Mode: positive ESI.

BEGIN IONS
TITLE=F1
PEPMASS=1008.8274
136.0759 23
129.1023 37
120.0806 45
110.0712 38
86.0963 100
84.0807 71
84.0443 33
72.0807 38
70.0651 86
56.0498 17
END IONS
By mass alone: 129.1023 C6H13N2O+, 120.0806 C8H10N+, 110.0712 C5H8N3+, 86.0963 C5H12N+, 84.0807 C5H10N+, 84.0443 C4H6NO+, 72.0807 C4H10N+, 70.0651 C4H8N+. No formula scored well. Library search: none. RT 5.6 min.

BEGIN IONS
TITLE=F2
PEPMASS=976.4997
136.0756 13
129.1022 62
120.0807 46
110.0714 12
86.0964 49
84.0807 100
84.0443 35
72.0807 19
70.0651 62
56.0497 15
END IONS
By mass alone: 129.1022 C6H13N2O+, 120.0807 C8H10N+, 86.0964 C5H12N+, 84.0807 C5H10N+, 84.0443 C4H6NO+, 72.0807 C4H10N+, 70.0651 C4H8N+, 56.0497 C3H6N+. No formula scored well. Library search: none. RT 5.2 min.

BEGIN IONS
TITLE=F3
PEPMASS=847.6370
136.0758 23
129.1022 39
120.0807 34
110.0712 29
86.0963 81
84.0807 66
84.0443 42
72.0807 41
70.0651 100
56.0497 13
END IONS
By mass alone: 129.1022 C6H13N2O+, 120.0807 C8H10N+, 110.0712 C5H8N3+, 86.0963 C5H12N+, 84.0807 C5H10N+, 84.0443 C4H6NO+, 72.0807 C4H10N+, 70.0651 C4H8N+. No formula scored well. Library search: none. RT 5.2 min.

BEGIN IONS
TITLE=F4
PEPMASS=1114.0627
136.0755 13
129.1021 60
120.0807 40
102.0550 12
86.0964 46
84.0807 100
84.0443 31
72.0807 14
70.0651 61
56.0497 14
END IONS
By mass alone: 129.1021 C6H13N2O+, 120.0807 C8H10N+, 86.0964 C5H12N+, 84.0807 C5H10N+, 84.0443 C4H6NO+, 72.0807 C4H10N+, 70.0651 C4H8N+, 56.0497 C3H6N+. No formula scored well. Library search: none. RT 5.3 min.

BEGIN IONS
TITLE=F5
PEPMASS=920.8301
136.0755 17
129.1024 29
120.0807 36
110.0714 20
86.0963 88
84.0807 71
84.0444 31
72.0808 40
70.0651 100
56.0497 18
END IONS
By mass alone: 129.1024 C6H13N2O+, 120.0807 C8H10N+, 110.0714 C5H8N3+, 86.0963 C5H12N+, 84.0807 C5H10N+, 84.0444 C4H6NO+, 72.0808 C4H10N+, 70.0651 C4H8N+. No formula scored well. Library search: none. RT 5.3 min.

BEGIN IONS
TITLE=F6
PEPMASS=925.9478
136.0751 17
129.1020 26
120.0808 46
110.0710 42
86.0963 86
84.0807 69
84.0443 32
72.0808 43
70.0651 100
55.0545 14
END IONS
By mass alone: 129.1020 C6H13N2O+, 120.0808 C8H10N+, 110.0710 C5H8N3+, 86.0963 C5H12N+, 84.0807 C5H10N+, 84.0443 C4H6NO+, 72.0808 C4H10N+, 70.0651 C4H8N+. No formula scored well. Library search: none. RT 5.7 min.

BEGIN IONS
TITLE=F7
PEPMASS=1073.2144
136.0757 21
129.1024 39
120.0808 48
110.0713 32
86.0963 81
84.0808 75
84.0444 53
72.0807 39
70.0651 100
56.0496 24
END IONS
By mass alone: 129.1024 C6H13N2O+, 120.0808 C8H10N+, 110.0713 C5H8N3+, 86.0963 C5H12N+, 84.0808 C5H10N+, 84.0444 C4H6NO+, 72.0807 C4H10N+, 70.0651 C4H8N+. No formula scored well. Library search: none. RT 5.4 min.

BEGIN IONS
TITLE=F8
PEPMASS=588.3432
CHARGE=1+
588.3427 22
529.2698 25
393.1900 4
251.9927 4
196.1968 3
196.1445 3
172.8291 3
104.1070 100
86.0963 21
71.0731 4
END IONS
Mass differences fit C3H9N to 529.2698. Likely the lipid LPC 20:1 (C28H56NO7P, [M+K]+). This ion alone may not settle the call. RT 8.4 min.

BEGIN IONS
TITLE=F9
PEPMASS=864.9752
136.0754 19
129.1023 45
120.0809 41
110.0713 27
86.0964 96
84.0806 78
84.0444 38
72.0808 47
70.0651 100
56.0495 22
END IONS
By mass alone: 129.1023 C6H13N2O+, 120.0809 C8H10N+, 110.0713 C5H8N3+, 86.0964 C5H12N+, 84.0806 C5H10N+, 84.0444 C4H6NO+, 72.0808 C4H10N+, 70.0651 C4H8N+. No formula scored well. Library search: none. RT 5.4 min.

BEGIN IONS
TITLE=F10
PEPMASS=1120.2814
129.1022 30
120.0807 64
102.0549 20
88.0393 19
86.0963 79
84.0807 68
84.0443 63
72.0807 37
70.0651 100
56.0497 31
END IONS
By mass alone: 129.1022 C6H13N2O+, 120.0807 C8H10N+, 86.0963 C5H12N+, 84.0807 C5H10N+, 84.0443 C4H6NO+, 72.0807 C4H10N+, 70.0651 C4H8N+, 56.0497 C3H6N+. No formula scored well. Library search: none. RT 5.2 min.

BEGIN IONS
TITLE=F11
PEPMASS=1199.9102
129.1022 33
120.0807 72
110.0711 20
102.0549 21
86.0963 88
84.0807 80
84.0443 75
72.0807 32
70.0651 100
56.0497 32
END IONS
By mass alone: 129.1022 C6H13N2O+, 120.0807 C8H10N+, 86.0963 C5H12N+, 84.0807 C5H10N+, 84.0443 C4H6NO+, 72.0807 C4H10N+, 70.0651 C4H8N+, 56.0497 C3H6N+. No formula scored well. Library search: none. RT 5.3 min.

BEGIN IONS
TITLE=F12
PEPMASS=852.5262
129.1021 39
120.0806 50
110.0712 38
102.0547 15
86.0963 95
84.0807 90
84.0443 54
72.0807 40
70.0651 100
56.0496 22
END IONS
By mass alone: 129.1021 C6H13N2O+, 120.0806 C8H10N+, 110.0712 C5H8N3+, 86.0963 C5H12N+, 84.0807 C5H10N+, 84.0443 C4H6NO+, 72.0807 C4H10N+, 70.0651 C4H8N+. No formula scored well. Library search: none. RT 5.3 min.

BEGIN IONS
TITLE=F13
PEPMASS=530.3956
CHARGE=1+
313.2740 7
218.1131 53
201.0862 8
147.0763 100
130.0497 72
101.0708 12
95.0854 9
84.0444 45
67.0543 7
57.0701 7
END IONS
By mass alone: 147.0763 C5H11N2O3+, 130.0497 C5H8NO3+, 101.0708 C4H9N2O+, 95.0854 C7H11+, 84.0444 C4H6NO+, 67.0543 C5H7+, 57.0701 C4H9+. Ranked ion formulas (unconfirmed): C31H52N3O4+ (score 0.33, explains 94%). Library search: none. RT 7.1 min.

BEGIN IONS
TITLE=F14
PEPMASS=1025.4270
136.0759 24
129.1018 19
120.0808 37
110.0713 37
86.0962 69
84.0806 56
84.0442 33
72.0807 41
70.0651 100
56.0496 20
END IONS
By mass alone: 136.0759 C8H10NO+, 120.0808 C8H10N+, 110.0713 C5H8N3+, 86.0962 C5H12N+, 84.0806 C5H10N+, 84.0442 C4H6NO+, 72.0807 C4H10N+, 70.0651 C4H8N+. No formula scored well. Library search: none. RT 5.6 min.

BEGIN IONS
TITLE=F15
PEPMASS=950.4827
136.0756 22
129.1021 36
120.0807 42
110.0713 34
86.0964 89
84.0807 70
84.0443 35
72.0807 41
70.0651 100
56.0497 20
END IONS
By mass alone: 129.1021 C6H13N2O+, 120.0807 C8H10N+, 110.0713 C5H8N3+, 86.0964 C5H12N+, 84.0807 C5H10N+, 84.0443 C4H6NO+, 72.0807 C4H10N+, 70.0651 C4H8N+. No formula scored well. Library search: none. RT 5.2 min.

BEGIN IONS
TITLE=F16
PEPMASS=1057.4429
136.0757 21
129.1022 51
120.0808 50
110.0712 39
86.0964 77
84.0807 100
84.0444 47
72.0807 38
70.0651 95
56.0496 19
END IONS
By mass alone: 129.1022 C6H13N2O+, 120.0808 C8H10N+, 110.0712 C5H8N3+, 86.0964 C5H12N+, 84.0807 C5H10N+, 84.0444 C4H6NO+, 72.0807 C4H10N+, 70.0651 C4H8N+. No formula scored well. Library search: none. RT 5.4 min.

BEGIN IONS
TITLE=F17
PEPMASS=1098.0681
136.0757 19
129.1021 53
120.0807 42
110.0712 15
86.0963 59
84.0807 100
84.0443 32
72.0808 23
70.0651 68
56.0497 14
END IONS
By mass alone: 136.0757 C8H10NO+, 129.1021 C6H13N2O+, 120.0807 C8H10N+, 86.0963 C5H12N+, 84.0807 C5H10N+, 84.0443 C4H6NO+, 72.0808 C4H10N+, 70.0651 C4H8N+. No formula scored well. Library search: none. RT 5.4 min.

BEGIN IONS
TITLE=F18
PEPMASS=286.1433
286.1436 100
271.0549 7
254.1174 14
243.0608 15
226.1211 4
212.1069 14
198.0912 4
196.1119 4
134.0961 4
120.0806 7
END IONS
Mass differences fit CH4O to 254.1174, C2H4O2 to 226.1211. Fragment formulas: 254.1174 C16H16NO2+, 212.1069 C14H14NO+, 198.0912 C13H12NO+, 196.1119 C14H14N+, 134.0961 C9H12N+, 120.0806 C8H10N+. Ion formula C17H20NO3+; adduct and structure open. RT 6.3 min.

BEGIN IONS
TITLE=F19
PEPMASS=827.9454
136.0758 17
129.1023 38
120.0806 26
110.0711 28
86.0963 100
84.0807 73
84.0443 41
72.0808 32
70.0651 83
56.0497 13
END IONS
By mass alone: 129.1023 C6H13N2O+, 120.0806 C8H10N+, 110.0711 C5H8N3+, 86.0963 C5H12N+, 84.0807 C5H10N+, 84.0443 C4H6NO+, 72.0808 C4H10N+, 70.0651 C4H8N+. No formula scored well. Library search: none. RT 5.3 min.

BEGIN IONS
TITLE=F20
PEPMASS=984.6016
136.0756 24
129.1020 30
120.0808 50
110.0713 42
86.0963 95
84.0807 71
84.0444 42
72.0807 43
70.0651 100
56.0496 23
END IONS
By mass alone: 129.1020 C6H13N2O+, 120.0808 C8H10N+, 110.0713 C5H8N3+, 86.0963 C5H12N+, 84.0807 C5H10N+, 84.0444 C4H6NO+, 72.0807 C4H10N+, 70.0651 C4H8N+. No formula scored well. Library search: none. RT 5.6 min.

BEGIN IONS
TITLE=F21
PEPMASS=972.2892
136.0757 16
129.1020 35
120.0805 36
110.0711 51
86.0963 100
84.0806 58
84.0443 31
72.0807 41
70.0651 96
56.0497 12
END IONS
By mass alone: 129.1020 C6H13N2O+, 120.0805 C8H10N+, 110.0711 C5H8N3+, 86.0963 C5H12N+, 84.0806 C5H10N+, 84.0443 C4H6NO+, 72.0807 C4H10N+, 70.0651 C4H8N+. No formula scored well. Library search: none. RT 5.5 min.

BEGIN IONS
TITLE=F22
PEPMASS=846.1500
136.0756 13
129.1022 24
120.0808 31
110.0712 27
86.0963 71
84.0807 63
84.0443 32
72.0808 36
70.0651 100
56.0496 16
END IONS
By mass alone: 129.1022 C6H13N2O+, 120.0808 C8H10N+, 110.0712 C5H8N3+, 86.0963 C5H12N+, 84.0807 C5H10N+, 84.0443 C4H6NO+, 72.0808 C4H10N+, 70.0651 C4H8N+. No formula scored well. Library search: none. RT 5.4 min.

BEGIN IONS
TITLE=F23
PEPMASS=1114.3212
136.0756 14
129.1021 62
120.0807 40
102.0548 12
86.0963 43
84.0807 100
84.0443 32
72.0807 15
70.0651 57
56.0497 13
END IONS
By mass alone: 136.0756 C8H10NO+, 129.1021 C6H13N2O+, 120.0807 C8H10N+, 86.0963 C5H12N+, 84.0807 C5H10N+, 84.0443 C4H6NO+, 72.0807 C4H10N+, 70.0651 C4H8N+. No formula scored well. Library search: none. RT 5.3 min.

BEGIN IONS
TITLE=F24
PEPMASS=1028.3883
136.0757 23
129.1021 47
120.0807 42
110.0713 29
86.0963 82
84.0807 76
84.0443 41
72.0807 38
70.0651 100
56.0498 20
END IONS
By mass alone: 129.1021 C6H13N2O+, 120.0807 C8H10N+, 110.0713 C5H8N3+, 86.0963 C5H12N+, 84.0807 C5H10N+, 84.0443 C4H6NO+, 72.0807 C4H10N+, 70.0651 C4H8N+. No formula scored well. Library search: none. RT 5.2 min.

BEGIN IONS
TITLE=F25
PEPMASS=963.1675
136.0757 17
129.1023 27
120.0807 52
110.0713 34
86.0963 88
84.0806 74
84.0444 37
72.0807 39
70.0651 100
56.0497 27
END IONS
By mass alone: 129.1023 C6H13N2O+, 120.0807 C8H10N+, 110.0713 C5H8N3+, 86.0963 C5H12N+, 84.0806 C5H10N+, 84.0444 C4H6NO+, 72.0807 C4H10N+, 70.0651 C4H8N+. No formula scored well. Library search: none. RT 5.6 min.

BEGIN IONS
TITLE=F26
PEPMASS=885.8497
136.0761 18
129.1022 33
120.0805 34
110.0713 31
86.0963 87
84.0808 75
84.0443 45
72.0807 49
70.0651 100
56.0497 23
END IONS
By mass alone: 129.1022 C6H13N2O+, 120.0805 C8H10N+, 110.0713 C5H8N3+, 86.0963 C5H12N+, 84.0808 C5H10N+, 84.0443 C4H6NO+, 72.0807 C4H10N+, 70.0651 C4H8N+. No formula scored well. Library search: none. RT 5.2 min.

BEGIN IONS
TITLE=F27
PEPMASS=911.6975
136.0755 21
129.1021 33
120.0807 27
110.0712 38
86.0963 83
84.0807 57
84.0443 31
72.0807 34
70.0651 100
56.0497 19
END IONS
By mass alone: 129.1021 C6H13N2O+, 120.0807 C8H10N+, 110.0712 C5H8N3+, 86.0963 C5H12N+, 84.0807 C5H10N+, 84.0443 C4H6NO+, 72.0807 C4H10N+, 70.0651 C4H8N+. No formula scored well. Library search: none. RT 5.5 min.

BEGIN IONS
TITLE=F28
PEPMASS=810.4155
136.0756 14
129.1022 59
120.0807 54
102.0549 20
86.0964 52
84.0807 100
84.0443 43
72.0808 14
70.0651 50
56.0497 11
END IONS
By mass alone: 129.1022 C6H13N2O+, 120.0807 C8H10N+, 102.0549 C4H8NO2+, 86.0964 C5H12N+, 84.0807 C5H10N+, 84.0443 C4H6NO+, 72.0808 C4H10N+, 70.0651 C4H8N+. No formula scored well. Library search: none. RT 5.3 min.

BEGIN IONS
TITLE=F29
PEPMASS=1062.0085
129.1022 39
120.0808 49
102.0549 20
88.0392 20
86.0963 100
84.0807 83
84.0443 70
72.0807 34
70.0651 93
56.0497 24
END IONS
By mass alone: 129.1022 C6H13N2O+, 120.0808 C8H10N+, 86.0963 C5H12N+, 84.0807 C5H10N+, 84.0443 C4H6NO+, 72.0807 C4H10N+, 70.0651 C4H8N+, 56.0497 C3H6N+. No formula scored well. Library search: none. RT 5.3 min.

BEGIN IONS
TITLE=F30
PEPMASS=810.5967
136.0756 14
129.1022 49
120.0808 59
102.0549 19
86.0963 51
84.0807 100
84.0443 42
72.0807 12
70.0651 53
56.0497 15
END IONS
C46H85NO8P+; most likely C46H84NO8P as [M+H]+. No structure assigned. This scan alone may not settle the call. RT 5.4 min.

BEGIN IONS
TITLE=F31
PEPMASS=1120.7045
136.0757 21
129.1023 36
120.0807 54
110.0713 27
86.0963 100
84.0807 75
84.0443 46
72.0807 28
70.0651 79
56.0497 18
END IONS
By mass alone: 129.1023 C6H13N2O+, 120.0807 C8H10N+, 110.0713 C5H8N3+, 86.0963 C5H12N+, 84.0807 C5H10N+, 84.0443 C4H6NO+, 72.0807 C4H10N+, 70.0651 C4H8N+. No formula scored well. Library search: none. RT 5.6 min.

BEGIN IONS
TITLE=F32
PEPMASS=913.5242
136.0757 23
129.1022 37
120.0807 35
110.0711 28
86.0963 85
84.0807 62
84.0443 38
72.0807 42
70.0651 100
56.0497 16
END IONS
By mass alone: 129.1022 C6H13N2O+, 120.0807 C8H10N+, 110.0711 C5H8N3+, 86.0963 C5H12N+, 84.0807 C5H10N+, 84.0443 C4H6NO+, 72.0807 C4H10N+, 70.0651 C4H8N+. No formula scored well. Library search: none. RT 5.2 min.

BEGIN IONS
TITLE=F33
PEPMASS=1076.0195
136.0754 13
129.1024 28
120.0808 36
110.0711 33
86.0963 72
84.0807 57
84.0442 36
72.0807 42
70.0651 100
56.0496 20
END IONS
By mass alone: 129.1024 C6H13N2O+, 120.0808 C8H10N+, 110.0711 C5H8N3+, 86.0963 C5H12N+, 84.0807 C5H10N+, 84.0442 C4H6NO+, 72.0807 C4H10N+, 70.0651 C4H8N+. No formula scored well. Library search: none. RT 5.6 min.

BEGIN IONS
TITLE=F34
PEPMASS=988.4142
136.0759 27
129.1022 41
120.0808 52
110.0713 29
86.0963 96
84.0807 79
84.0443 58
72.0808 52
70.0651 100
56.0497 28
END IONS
By mass alone: 129.1022 C6H13N2O+, 120.0808 C8H10N+, 110.0713 C5H8N3+, 86.0963 C5H12N+, 84.0807 C5H10N+, 84.0443 C4H6NO+, 72.0808 C4H10N+, 70.0651 C4H8N+. No formula scored well. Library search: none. RT 5.4 min.

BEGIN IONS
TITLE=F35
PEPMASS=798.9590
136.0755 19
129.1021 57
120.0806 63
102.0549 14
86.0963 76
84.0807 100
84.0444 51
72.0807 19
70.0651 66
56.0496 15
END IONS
By mass alone: 136.0755 C8H10NO+, 129.1021 C6H13N2O+, 120.0806 C8H10N+, 86.0963 C5H12N+, 84.0807 C5H10N+, 84.0444 C4H6NO+, 72.0807 C4H10N+, 70.0651 C4H8N+. No formula scored well. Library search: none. RT 5.6 min.

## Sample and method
Sample origin: Mus musculus
MS platform: Q Exactive
Study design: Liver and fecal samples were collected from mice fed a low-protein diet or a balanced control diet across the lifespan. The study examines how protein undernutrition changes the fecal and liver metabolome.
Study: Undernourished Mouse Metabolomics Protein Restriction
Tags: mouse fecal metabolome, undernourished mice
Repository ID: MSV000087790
